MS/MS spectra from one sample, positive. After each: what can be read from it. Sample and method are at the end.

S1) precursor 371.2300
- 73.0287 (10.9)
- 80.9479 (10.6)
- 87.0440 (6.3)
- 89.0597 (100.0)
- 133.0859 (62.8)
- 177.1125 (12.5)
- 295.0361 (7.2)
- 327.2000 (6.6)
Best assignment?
Low-mass fragments fit 133.0859 C6H13O3+, 89.0597 C4H9O2+, 87.0440 C4H7O2+, 73.0287 C3H5O2+. Observed at 2.6 min.

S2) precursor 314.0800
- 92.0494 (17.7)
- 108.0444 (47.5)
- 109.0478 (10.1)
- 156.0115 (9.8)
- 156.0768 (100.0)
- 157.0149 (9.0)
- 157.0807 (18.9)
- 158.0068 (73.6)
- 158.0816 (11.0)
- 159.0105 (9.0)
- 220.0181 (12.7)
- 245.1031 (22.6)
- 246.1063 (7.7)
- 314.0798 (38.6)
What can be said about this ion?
Low-mass fragments fit 158.0816 C7H12NO3+, 156.0768 C6H10N3O2+, 108.0444 C6H6NO+, 92.0494 C6H6N+. Observed at 2.6 min.

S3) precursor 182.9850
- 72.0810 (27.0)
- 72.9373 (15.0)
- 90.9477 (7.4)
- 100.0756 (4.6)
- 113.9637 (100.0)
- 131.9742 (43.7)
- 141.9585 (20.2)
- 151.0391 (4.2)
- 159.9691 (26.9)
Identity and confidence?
Reads as iron adduct ion (FeC5H7N2O2+). Observed at 2.6 min.

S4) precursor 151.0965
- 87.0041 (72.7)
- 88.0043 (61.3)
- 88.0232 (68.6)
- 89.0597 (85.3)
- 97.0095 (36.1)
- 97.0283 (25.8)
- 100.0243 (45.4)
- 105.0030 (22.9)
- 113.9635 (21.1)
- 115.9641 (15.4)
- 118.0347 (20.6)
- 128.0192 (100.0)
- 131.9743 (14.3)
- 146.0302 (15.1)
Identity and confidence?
Ion formula C6H15O4+; adduct and structure open. Some main peaks are unassigned, so the spectrum may be mixed. Observed at 2.7 min.

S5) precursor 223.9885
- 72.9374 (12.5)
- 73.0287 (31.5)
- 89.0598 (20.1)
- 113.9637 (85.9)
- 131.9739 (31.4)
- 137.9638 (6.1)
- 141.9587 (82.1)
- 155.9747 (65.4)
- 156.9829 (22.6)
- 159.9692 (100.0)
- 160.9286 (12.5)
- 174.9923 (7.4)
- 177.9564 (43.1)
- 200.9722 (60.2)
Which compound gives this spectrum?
Reads as inorganic or metal-containing ion. Observed at 2.7 min.

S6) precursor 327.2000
- 73.0287 (10.8) <C3H5O2+>
- 80.9479 (4.4)
- 87.0439 (4.7) <C4H7O2+>
- 88.0757 (14.6)
- 89.0597 (100.0) <C4H9O2+>
- 133.0858 (44.8) <C6H13O3+ (loss of C8H18O5)>
- 177.1127 (8.3) <C8H17O4+ (loss of C6H14O4)>
- 240.9091 (8.2)
- 283.1759 (4.6) <C12H27O7+ (loss of C2H4O)>
Identity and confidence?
[M+H]+ of C14H30O8, probably heptaethylene glycol, OCCOCCOCCOCCOCCOCCOCCO. Class: Organooxygen compounds. Observed at 2.7 min.
Candidates for C14H30O8 [M+H]+, with the chance of each: heptaethylene glycol, OCCOCCOCCOCCOCCOCCOCCO 72%; not listed 28%

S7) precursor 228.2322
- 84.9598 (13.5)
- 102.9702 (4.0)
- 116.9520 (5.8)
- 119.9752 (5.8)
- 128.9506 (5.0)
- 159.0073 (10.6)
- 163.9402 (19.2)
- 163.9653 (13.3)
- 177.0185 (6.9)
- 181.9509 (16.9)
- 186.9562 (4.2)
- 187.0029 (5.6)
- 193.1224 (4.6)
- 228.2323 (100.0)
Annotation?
Reads as inorganic or metal-containing ion. A better scan would help confirm this. Observed at 2.7 min.

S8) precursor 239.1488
- 73.0287 (14.3) <C3H5O2+ (loss of C7H18O4)>
- 89.0597 (100.0) <C4H9O2+ (loss of C6H14O4)>
- 133.0859 (39.1) <C6H13O3+ (loss of C4H10O3)>
- 195.1223 (13.1) <C8H19O5+ (loss of C2H4O)>
- 239.1485 (9.2) <precursor>
Best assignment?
[M+H]+ of C10H22O6, probably pentaethylene glycol, OCCOCCOCCOCCOCCO. Observed at 2.7 min.
Candidates for C10H22O6 [M+H]+, with the chance of each: pentaethylene glycol, OCCOCCOCCOCCOCCO 88%; not listed 12%

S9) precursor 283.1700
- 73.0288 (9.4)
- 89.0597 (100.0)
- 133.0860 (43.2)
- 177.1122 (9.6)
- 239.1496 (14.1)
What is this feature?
Low-mass fragments fit 133.0860 C6H13O3+, 89.0597 C4H9O2+, 73.0288 C3H5O2+. Observed at 2.7 min.

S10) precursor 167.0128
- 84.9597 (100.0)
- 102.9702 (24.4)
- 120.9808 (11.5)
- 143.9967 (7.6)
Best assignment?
Reads as inorganic or metal-containing ion. Observed at 2.7 min.

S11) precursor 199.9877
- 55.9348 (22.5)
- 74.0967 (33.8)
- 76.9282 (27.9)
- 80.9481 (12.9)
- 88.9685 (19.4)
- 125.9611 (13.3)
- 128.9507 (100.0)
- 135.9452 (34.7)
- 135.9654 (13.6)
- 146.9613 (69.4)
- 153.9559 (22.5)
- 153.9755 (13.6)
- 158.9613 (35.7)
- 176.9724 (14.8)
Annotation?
Reads as inorganic or metal-containing ion. Observed at 2.7 min.

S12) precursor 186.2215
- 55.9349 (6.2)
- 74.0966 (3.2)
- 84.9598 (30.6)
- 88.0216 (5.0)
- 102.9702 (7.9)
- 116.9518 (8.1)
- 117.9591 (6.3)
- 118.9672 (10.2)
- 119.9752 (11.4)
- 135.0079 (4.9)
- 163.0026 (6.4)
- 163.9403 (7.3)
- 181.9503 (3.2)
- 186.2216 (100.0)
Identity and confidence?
Ion formula C12H28N+; adduct and structure open. Observed at 2.7 min.

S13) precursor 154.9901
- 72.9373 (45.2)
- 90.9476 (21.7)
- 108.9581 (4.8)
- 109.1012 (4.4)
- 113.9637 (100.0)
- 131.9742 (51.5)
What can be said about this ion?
Reads as inorganic or metal-containing ion. Observed at 2.8 min.

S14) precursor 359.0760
- 269.0440 (78.9) <C15H9O5+ (loss of C3H6O3)>
- 270.0474 (5.2)
- 287.0543 (45.8) <C15H11O6+ (loss of C3H4O2)>
- 323.0546 (100.0) <C18H11O6+ (loss of 2 H2O)>
- 324.0579 (7.9)
- 341.0656 (6.7) <C18H13O7+ (loss of H2O)>
Best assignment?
Ion C18H15O8+, likely [M+H]+ of C18H14O8; structure open. Observed at 2.8 min.

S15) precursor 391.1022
- 57.0703 (11.4) <C4H9+>
- 71.0858 (14.9) <C5H11+>
- 149.0234 (100.0) <C8H5O3+>
- 167.0340 (9.1) <C8H7O4+>
- 269.0440 (47.1) <C15H9O5+ (loss of C4H10O4)>
- 270.0477 (4.2)
- 287.0546 (22.8) <C15H11O6+ (loss of C4H8O3)>
- 323.0546 (98.2) <C18H11O6+ (loss of CH8O3)>
- 324.0581 (9.7)
- 341.0657 (17.4) <C18H13O7+ (loss of CH6O2)>
- 359.0762 (17.9) <C18H15O8+ (loss of CH4O)>
Annotation?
Likely COCc1c(O)c(C(=O)O)c(C)c2c1OC(=O)c1c(C)cc(O)c(CO)c1O2 or a close isomer (C19H18O9, [M+H]+). Observed at 2.8 min.
Candidates for C19H18O9 [M+H]+, with the chance of each: COCc1c(O)c(C(=O)O)c(C)c2c1OC(=O)c1c(C)cc(O)c(CO)c1O2 37%; COCc1c(O)cc(C)c2c1Oc1c(C)c(C(=O)O)c(O)c(CO)c1OC2=O (in silico) 4%; not listed 59%

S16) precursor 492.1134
- 269.0439 (38.6) <C15H9O5+>
- 287.0543 (17.4) <C15H11O6+>
- 323.0546 (100.0) <C18H11O6+ (loss of C4H11NO6)>
- 324.0579 (7.0)
- 341.0656 (23.9) <C18H13O7+ (loss of C4H9NO5)>
- 359.0761 (40.2) <C18H15O8+ (loss of C4H7NO4)>
Identity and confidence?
Tentatively Cc1cc(O)c(CO)c2c1C(=O)Oc1c(COC(=O)C=CC(=O)O)c(O)c(C(=O)O)c(C)c1O2 or a related isomer (C22H18O12, [M+NH4]+). Observed at 2.8 min.
Candidates, with the chance of each: Cc1cc(O)c(CO)c2c1C(=O)Oc1c(COC(=O)C=CC(=O)O)c(O)c(C(=O)O)c(C)c1O2 as [M+NH4]+ 39%; Cc1cc(O)c(CO)c2c1C(=O)Oc1c(CO)c(O)c(C(=O)NC(CC(=O)O)C(=O)O)c(C)c1O2 as [M+H]+ (in silico) 9%; not listed 52%

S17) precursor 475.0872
- 269.0443 (45.5) <C15H9O5+>
- 287.0549 (26.1) <C15H11O6+ (loss of C7H8O6)>
- 323.0546 (100.0) <C18H11O6+ (loss of C4H8O6)>
- 341.0659 (22.9) <C18H13O7+ (loss of C4H6O5)>
- 359.0768 (13.2) <C18H15O8+ (loss of C4H4O4)>
Which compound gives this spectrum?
Likely Cc1cc(O)c(CO)c2c1C(=O)Oc1c(COC(=O)C=CC(=O)O)c(O)c(C(=O)O)c(C)c1O2 or a close isomer (C22H18O12, [M+H]+). Observed at 2.8 min.
Candidates for C22H18O12 [M+H]+, with the chance of each: Cc1cc(O)c(CO)c2c1C(=O)Oc1c(COC(=O)C=CC(=O)O)c(O)c(C(=O)O)c(C)c1O2 45%; not listed 55%

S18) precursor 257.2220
- 69.0702 (4.5) <C5H9+ (loss of C9H20N2O2)>
- 89.0597 (24.5)
- 95.0854 (11.1) <C7H11+ (loss of C7H18N2O2)>
- 133.0859 (14.9)
- 194.1907 (18.2) <C13H24N+ (loss of CH5NO2)>
- 236.1493 (11.2)
- 239.1492 (11.1)
- 240.1538 (5.3)
- 240.1955 (100.0) <C14H26NO2+ (loss of NH3)>
- 241.1990 (4.7)
- 257.2222 (12.2) <precursor>
What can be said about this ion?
Best ion formula, uncertain: C14H29N2O2+. Observed at 2.9 min.

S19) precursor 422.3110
- 67.0549 (17.0) <C5H7+>
- 80.9483 (10.1)
- 81.0703 (10.8) <C6H9+>
- 93.0703 (13.2) <C7H9+>
- 109.1012 (33.3) <C8H13+>
- 149.1330 (10.9) <C11H17+>
- 155.1073 (12.4) <C9H15O2+>
- 159.1173 (11.2) <C12H15+>
- 173.1178 (29.9) <C9H17O3+>
- 229.1434 (100.0) <C12H21O4+ (loss of C9H23NO3)>
- 269.1741 (38.5)
- 277.2173 (10.2) <C18H29O2+ (loss of C3H15NO5)>
- 351.2543 (11.9) <C21H35O4+ (loss of H9NO3)>
- 369.2651 (10.2) <C21H37O5+ (loss of 2 H2O + NH3)>
What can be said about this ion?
Likely the lipid MG 18:1;O3 (C21H40O7, [M+NH4]+). Observed at 2.9 min.

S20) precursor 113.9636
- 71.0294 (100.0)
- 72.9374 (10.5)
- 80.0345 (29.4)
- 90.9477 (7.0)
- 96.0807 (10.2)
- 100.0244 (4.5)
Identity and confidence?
Reads as iron adduct ion (FeC2H4NO+). A better scan would help confirm this. Observed at 2.9 min.

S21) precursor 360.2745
- 60.0448 (100.0) <C2H6NO+>
- 99.0804 (4.6) <C6H11O+>
- 109.1011 (5.9) <C8H13+>
- 142.1223 (8.1) <C8H16NO+>
- 155.1064 (5.9) <C9H15O2+>
- 160.1334 (14.6) <C8H18NO2+>
- 173.1171 (16.1) <C9H17O3+ (loss of C10H21NO2)>
- 187.1327 (15.6) <C10H19O3+ (loss of C9H19NO2)>
- 225.1494 (11.2)
- 228.1603 (5.5) <C12H22NO3+ (loss of C7H16O2)>
- 270.0487 (7.9)
- 323.0560 (4.4)
- 324.0578 (9.4)
- 360.2748 (16.6) <precursor>
What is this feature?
Ion C19H38NO5+, likely [M+H]+ of C19H37NO5; structure open. Observed at 3.0 min.

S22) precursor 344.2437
- 89.0597 (100.0)
- 133.0858 (62.8)
- 177.1116 (16.2)
- 252.1958 (23.8) <C15H26NO2+ (loss of C3H8O3)>
- 273.0409 (4.0)
- 284.2213 (75.3) <C16H30NO3+ (loss of C2H4O2)>
- 285.2255 (8.0)
- 327.2005 (26.6)
- 344.2437 (31.7) <precursor>
Identity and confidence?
Best ion formula, uncertain: C18H34NO5+. A better scan would help confirm this. Observed at 3.0 min.

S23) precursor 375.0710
- 285.0388 (100.0) <C15H9O6+ (loss of C3H6O3)>
- 286.0424 (8.8)
- 303.0490 (27.1) <C15H11O7+ (loss of C3H4O2)>
- 339.0500 (52.3) <C18H11O7+ (loss of 2 H2O)>
- 340.0538 (5.5)
- 357.0603 (5.5) <C18H13O8+ (loss of H2O)>
Which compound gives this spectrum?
Tentatively Protocetraric acid, Cc1cc(O)c(C=O)c2c1C(=O)Oc1c(CO)c(O)c(C(=O)O)c(C)c1O2 (C18H14O9, [M+H]+). Observed at 3.0 min.
Candidates for C18H14O9 [M+H]+, with the chance of each: Protocetraric acid, Cc1cc(O)c(C=O)c2c1C(=O)Oc1c(CO)c(O)c(C(=O)O)c(C)c1O2 59%; not listed 41%

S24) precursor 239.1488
- 73.0287 (12.3) <C3H5O2+ (loss of C7H18O4)>
- 89.0597 (100.0) <C4H9O2+ (loss of C6H14O4)>
- 105.0334 (14.2) <C7H5O+ (loss of C3H18O5)>
- 133.0859 (47.4) <C6H13O3+ (loss of C4H10O3)>
- 163.0753 (15.0)
- 195.1223 (10.8) <C8H19O5+ (loss of C2H4O)>
What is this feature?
Tentatively pentaethylene glycol, OCCOCCOCCOCCOCCO (C10H22O6, [M+H]+). Observed at 3.1 min.
Candidates for C10H22O6 [M+H]+, with the chance of each: pentaethylene glycol, OCCOCCOCCOCCOCCO 65%; not listed 35%

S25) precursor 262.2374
- 58.0657 (4.8) <C3H8N+>
- 74.0605 (4.6) <C3H8NO+ (loss of C11H24O2)>
- 84.9604 (4.1)
- 87.0444 (16.6) <C4H7O2+ (loss of C10H25NO)>
- 88.0758 (3.7) <C4H10NO+ (loss of C10H22O2)>
- 90.9769 (7.0)
- 122.0820 (5.3) <C4H12NO3+ (loss of C10H20)>
- 151.0355 (3.7)
- 204.0994 (3.9)
- 209.0681 (3.7)
- 214.2164 (30.2) <C13H28NO+ (loss of CH4O2)>
- 244.1195 (5.5)
- 262.2372 (100.0) <precursor>
Annotation?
Best ion formula, uncertain: C14H32NO3+. Observed at 3.1 min.
Candidates for C14H32NO3 [M]+, with the chance of each: CCCCCCCCCC[N+](CO)(CO)CCO (in silico) 8%; CCCCCCCCCC[N+](O)(CCO)CCO (in silico) 5%; not listed 87%

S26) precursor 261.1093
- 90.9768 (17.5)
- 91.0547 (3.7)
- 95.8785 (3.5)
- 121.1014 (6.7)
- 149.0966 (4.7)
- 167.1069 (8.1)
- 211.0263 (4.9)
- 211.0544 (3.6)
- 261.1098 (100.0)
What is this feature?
Best ion formula, uncertain: C13H18NaO4+. A better scan would help confirm this. Observed at 3.1 min.

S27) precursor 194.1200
- 58.0655 (14.7) <C3H8N+ (loss of C8H8O2)>
- 89.0597 (8.4)
- 133.0858 (1.9)
- 135.0440 (46.6) <C8H7O2+ (loss of C3H9N)>
- 194.1174 (100.0) <precursor>
Which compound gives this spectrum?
Ion C11H16NO2+, likely [M+H]+ of C11H15NO2; structure open. Observed at 3.1 min.
Candidates for C11H15NO2 [M+H]+, with the chance of each: Butyl 4-aminobenzoate, CCCCOC(=O)c1ccc(N)cc1 20%; pentyl pyridine-4-carboxylate, CCCCCOC(=O)c1ccncc1 4%; not listed 76%

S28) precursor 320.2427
- 80.9479 (11.5)
- 81.0336 (29.5) <C5H5O+>
- 81.0701 (10.1) <C6H9+>
- 83.0854 (19.9) <C6H11+>
- 95.0492 (5.1) <C6H7O+>
- 97.0651 (7.1) <C6H9O+>
- 111.0801 (6.7) <C7H11O+>
- 119.0853 (5.8) <C9H11+>
- 147.0808 (6.1) <C10H11O+ (loss of C6H23NO4)>
- 149.0965 (6.6) <C10H13O+ (loss of C6H21NO4)>
- 157.1006 (6.8) <C12H13+ (loss of C4H21NO5)>
- 175.1120 (8.4) <C12H15O+ (loss of C4H19NO4)>
- 193.1221 (100.0)
- 225.1481 (83.9) <C13H21O3+ (loss of C3H13NO2)>
What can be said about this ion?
Best ion formula, uncertain: C16H34NO5+. Another ion of the same compound would help confirm this. Observed at 3.1 min.

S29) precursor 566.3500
- 236.1494 (100.0) <C10H22NO5+>
- 494.3470 (15.6) <C28H48NO6+ (loss of C3H4S)>
- 512.3605 (11.8)
- 530.3251 (4.7)
- 548.3355 (18.3)
- 566.3477 (8.6) <precursor>
Identity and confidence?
Best ion formula, uncertain: C31H52NO6S+. Observed at 3.1 min.

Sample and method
Source given for the study: environmental samples
Mass spectrometer: Q Exactive
Preparation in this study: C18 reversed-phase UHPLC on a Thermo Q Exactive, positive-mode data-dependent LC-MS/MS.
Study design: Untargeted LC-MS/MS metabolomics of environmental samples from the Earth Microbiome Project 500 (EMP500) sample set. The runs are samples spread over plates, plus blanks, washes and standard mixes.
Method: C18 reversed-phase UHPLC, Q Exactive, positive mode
Data set: EMP 500 Metabolomics
